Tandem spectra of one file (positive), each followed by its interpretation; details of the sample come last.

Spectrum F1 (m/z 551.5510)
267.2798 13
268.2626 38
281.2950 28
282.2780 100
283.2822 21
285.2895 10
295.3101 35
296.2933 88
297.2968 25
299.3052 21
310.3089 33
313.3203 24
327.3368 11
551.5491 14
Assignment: [M+H]+ of C35H70N2O2; a weak lead is N-[2-(hexadecanoylamino)ethyl]heptadecanamide, CCCCCCCCCCCCCCCCC(=O)NCCNC(=O)CCCCCCCCCCCCCCC or something close to it. RT = 6.8 min.
Peak assignments: 551.5491 = precursor; 327.3368 = C20H43N2O+; 313.3203 = C19H41N2O+; 310.3089 = C20H40NO+; 299.3052 = C18H39N2O+; 296.2933 = C19H38NO+; 295.3101 = C19H39N2+; 285.2895 = C17H37N2O+; 282.2780 = C18H36NO+; 281.2950 = C18H37N2+; 268.2626 = C17H34NO+; 267.2798 = C17H35N2+
Structure candidates for C35H70N2O2 [M+H]+, most likely first: N-[2-(hexadecanoylamino)ethyl]heptadecanamide, CCCCCCCCCCCCCCCCC(=O)NCCNC(=O)CCCCCCCCCCCCCCC: 56%; N-[3-(hexadecanoylamino)propyl]hexadecanamide, CCCCCCCCCCCCCCCC(=O)NCCCNC(=O)CCCCCCCCCCCCCCC: 8%; not listed: 36%

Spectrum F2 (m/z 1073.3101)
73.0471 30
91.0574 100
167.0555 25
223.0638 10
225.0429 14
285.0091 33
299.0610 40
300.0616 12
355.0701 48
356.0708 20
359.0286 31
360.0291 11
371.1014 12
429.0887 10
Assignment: Likely siloxane background ion. RT = 6.6 min

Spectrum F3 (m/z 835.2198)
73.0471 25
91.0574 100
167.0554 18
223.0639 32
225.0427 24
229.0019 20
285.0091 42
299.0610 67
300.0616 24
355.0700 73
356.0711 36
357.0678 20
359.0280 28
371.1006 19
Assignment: Likely siloxane background ion. RT = 6.4 min

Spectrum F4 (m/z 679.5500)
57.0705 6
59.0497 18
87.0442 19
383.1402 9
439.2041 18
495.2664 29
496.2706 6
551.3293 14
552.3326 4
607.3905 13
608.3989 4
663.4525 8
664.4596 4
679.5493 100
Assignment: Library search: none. Formula: undetermined. Low-mass fragments fit 87.0442 C4H7O2+, 59.0497 C3H7O+, 57.0705 C4H9+. RT = 6.9 min

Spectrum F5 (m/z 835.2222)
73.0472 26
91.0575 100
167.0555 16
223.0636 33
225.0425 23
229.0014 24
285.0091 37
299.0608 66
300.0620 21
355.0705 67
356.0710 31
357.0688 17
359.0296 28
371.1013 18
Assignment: Likely siloxane background ion. RT = 6.9 min

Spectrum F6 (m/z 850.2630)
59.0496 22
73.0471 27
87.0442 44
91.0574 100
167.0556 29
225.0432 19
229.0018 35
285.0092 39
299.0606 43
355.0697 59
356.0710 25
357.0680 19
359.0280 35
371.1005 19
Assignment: Likely siloxane background ion. RT = 6.3 min

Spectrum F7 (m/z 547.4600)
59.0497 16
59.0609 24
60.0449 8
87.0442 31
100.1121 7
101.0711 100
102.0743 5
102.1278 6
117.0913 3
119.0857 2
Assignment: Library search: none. Formula: undetermined. Low-mass fragments fit 102.1278 C6H16N+, 101.0711 C4H9N2O+, 100.1121 C6H14N+, 87.0442 C4H7O2+, 60.0449 C2H6NO+, 59.0609 C2H7N2+, 59.0497 C3H7O+. RT = 6.5 min

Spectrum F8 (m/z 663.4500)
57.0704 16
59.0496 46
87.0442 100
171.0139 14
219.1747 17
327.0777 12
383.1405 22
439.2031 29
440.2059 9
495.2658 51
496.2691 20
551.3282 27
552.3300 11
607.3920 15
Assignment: Best ion formula, uncertain: C42H64O4P+. RT = 6.4 min.
Peak assignments: 607.3920 = C38H56O4P+ (C4H8 lost); 551.3282 = C34H48O4P+ (C8H16 lost); 495.2658 = C30H40O4P+ (C12H24 lost); 439.2031 = C26H32O4P+; 383.1405 = C22H24O4P+; 327.0777 = C18H16O4P+; 219.1747 = C15H23O+; 59.0496 = C3H7O+; 57.0704 = C4H9+

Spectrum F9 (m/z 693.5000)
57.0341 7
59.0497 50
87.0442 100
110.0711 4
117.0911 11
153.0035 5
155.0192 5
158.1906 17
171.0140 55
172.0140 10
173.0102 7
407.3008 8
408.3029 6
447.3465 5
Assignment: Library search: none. Formula: undetermined. Low-mass fragments fit 158.1906 C10H24N+, 87.0442 C4H7O2+, 59.0497 C3H7O+, 57.0341 C3H5O+. RT = 6.2 min

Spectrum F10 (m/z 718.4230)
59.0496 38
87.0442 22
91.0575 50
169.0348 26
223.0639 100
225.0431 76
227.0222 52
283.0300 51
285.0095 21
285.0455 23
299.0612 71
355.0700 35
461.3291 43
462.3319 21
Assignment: Likely siloxane background ion. RT = 6.5 min

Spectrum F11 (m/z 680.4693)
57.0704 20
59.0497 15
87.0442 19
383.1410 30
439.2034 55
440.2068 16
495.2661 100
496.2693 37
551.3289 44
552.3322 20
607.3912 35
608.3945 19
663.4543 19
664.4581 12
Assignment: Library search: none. Formula: undetermined. Low-mass fragments fit 87.0442 C4H7O2+, 59.0497 C3H7O+, 57.0704 C4H9+. RT = 7.0 min

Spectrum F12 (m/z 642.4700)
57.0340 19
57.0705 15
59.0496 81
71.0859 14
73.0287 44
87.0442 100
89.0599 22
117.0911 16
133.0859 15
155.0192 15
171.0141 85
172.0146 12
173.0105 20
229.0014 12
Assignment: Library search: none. Tentative formulas, best first: C32H69NO9P+ 0.09. Low-mass fragments fit 89.0599 C4H9O2+, 87.0442 C4H7O2+, 73.0287 C3H5O2+, 71.0859 C5H11+, 59.0496 C3H7O+, 57.0705 C4H9+, 57.0340 C3H5O+. Commonly read as 89.0599 (polyethylene glycol unit), though other structures fit. RT = 6.5 min

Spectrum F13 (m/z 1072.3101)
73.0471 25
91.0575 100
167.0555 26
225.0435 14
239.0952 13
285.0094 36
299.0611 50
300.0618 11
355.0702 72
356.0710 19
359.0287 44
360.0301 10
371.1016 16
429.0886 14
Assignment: Likely siloxane background ion. RT = 6.8 min

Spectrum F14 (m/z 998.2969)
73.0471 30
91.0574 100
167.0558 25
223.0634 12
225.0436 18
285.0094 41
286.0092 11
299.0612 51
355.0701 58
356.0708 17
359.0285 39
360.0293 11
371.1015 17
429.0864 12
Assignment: Likely siloxane background ion. RT = 6.7 min

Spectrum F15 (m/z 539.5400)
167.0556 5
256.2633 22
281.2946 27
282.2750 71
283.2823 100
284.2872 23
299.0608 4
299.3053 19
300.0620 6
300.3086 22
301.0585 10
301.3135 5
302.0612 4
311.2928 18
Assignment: Best ion formula, uncertain: C34H69N2O2+. What was isolated is the M+2 isotope of that ion. RT = 6.4 min

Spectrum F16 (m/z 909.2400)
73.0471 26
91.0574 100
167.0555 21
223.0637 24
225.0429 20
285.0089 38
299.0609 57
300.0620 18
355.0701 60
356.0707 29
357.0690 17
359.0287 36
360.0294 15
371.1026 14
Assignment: Likely siloxane background ion. RT = 6.7 min

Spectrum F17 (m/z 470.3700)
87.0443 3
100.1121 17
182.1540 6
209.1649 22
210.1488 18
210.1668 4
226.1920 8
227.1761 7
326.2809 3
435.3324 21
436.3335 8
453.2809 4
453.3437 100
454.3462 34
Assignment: [M+NH4]+ of C24H44N4O4; a weak lead is O=C1CCCCC(=O)NCCCCCCNC(=O)CCCCC(=O)NCCCCCCN1 or something close to it. RT = 6.7 min.
Peak assignments: 453.3437 = C24H45N4O4+ (NH3 lost); 435.3324 = C24H43N4O3+ (H2O + NH3 lost); 227.1761 = C12H23N2O2+; 226.1920 = C12H24N3O+; 210.1488 = C12H20NO2+; 209.1649 = C12H21N2O+; 182.1540 = C11H20NO+; 100.1121 = C6H14N+
Structure candidates for C24H44N4O4 [M+NH4]+, most likely first: O=C1CCCCC(=O)NCCCCCCNC(=O)CCCCC(=O)NCCCCCCN1: 47%; not listed: 53%

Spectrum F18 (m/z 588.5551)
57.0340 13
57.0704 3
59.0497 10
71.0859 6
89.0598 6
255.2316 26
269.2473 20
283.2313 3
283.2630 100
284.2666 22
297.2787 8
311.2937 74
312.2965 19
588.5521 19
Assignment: A weak lead: MG 32:0;O, C35H70O5, [M+NH4]+. RT = 6.9 min.
Peak assignments: 588.5521 = precursor; 311.2937 = C20H39O2+; 297.2787 = C19H37O2+; 283.2630 = C18H35O2+; 269.2473 = C17H33O2+; 255.2316 = C16H31O2+; 71.0859 = C5H11+; 59.0497 = C3H7O+; 57.0340 = C3H5O+

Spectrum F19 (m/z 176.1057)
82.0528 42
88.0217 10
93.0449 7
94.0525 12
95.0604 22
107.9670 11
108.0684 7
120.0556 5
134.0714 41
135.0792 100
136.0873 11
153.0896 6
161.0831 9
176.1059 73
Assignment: Best ion formula, uncertain: C9H15NNaO+. This ion alone may not settle the call. RT = 6.5 min.
Peak assignments: 176.1059 = precursor; 136.0873 = C9H12O+•; 135.0792 = C7H12NaO+ (C2H3N lost)

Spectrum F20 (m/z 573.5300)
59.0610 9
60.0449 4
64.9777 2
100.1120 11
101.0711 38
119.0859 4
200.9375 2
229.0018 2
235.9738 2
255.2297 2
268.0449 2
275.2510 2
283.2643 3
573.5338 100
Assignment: Likely formula C35H70N2O2 ([M+Na]+, ion C35H70N2NaO2+). This ion alone may not settle the call. RT = 6.8 min.
Peak assignments: 573.5338 = precursor; 283.2643 = C18H35O2+; 119.0859 = C9H11+; 101.0711 = C4H9N2O+; 100.1120 = C6H14N+; 60.0449 = C2H6NO+; 59.0610 = C2H7N2+

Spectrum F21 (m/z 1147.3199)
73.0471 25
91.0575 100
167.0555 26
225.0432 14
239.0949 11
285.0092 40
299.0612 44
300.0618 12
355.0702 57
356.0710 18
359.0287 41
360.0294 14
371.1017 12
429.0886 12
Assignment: Likely siloxane background ion. RT = 6.7 min

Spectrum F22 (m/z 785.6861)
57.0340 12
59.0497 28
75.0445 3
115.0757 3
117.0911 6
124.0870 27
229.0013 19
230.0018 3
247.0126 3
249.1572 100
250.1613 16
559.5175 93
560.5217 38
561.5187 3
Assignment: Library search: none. Formula: undetermined. Low-mass fragments fit 59.0497 C3H7O+, 57.0340 C3H5O+. RT = 6.2 min

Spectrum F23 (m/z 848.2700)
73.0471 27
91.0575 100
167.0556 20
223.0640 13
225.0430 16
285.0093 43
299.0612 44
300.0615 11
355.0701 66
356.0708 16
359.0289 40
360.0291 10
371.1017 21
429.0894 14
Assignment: Likely siloxane background ion. RT = 6.5 min

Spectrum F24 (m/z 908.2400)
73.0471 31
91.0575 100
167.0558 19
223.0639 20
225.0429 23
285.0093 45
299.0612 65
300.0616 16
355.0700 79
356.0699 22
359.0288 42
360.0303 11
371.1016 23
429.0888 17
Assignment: Likely siloxane background ion. RT = 6.5 min

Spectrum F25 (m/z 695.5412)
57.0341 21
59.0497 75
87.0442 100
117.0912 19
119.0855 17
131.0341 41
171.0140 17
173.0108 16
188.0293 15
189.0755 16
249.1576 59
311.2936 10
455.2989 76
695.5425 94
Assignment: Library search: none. Tentative formulas, best first: C36H75N2O10+ 0.10. Low-mass fragments fit 119.0855 C9H11+, 87.0442 C4H7O2+, 59.0497 C3H7O+, 57.0341 C3H5O+. RT = 6.6 min

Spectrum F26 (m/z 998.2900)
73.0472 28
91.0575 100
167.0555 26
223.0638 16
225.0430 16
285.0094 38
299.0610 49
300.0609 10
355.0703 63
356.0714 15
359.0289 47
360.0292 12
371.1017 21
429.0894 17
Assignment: Likely siloxane background ion. RT = 6.3 min

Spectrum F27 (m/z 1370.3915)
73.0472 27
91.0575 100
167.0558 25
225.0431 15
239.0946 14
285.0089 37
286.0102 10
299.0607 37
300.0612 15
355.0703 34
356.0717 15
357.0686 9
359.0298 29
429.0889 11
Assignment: Likely siloxane background ion. RT = 6.8 min

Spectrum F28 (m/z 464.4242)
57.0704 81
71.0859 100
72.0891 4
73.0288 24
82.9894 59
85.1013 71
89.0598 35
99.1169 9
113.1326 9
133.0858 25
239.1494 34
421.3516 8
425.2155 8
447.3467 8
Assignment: Best ion formula, uncertain: C26H59NO3P+. This ion alone may not settle the call. RT = 6.6 min.
Peak assignments: 113.1326 = C8H17+; 99.1169 = C7H15+; 85.1013 = C6H13+; 82.9894 = H4O3P+; 71.0859 = C5H11+; 57.0704 = C4H9+

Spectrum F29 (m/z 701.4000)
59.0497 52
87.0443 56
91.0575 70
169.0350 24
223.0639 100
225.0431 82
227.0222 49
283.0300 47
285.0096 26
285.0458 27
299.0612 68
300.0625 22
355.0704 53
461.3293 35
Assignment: Likely siloxane background ion. RT = 6.5 min

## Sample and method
MS platform: Q Exactive
Preparation in this study: Thermo Vanquish UHPLC coupled to Q Exactive, data-dependent acquisition, positive ionisation mode.
Run details: method: Q Exactive, Vanquish, DDA, positive mode; material: standard mix; run type: standard
Project: cyclic peptide 94NPD2 - positive mode
Accession: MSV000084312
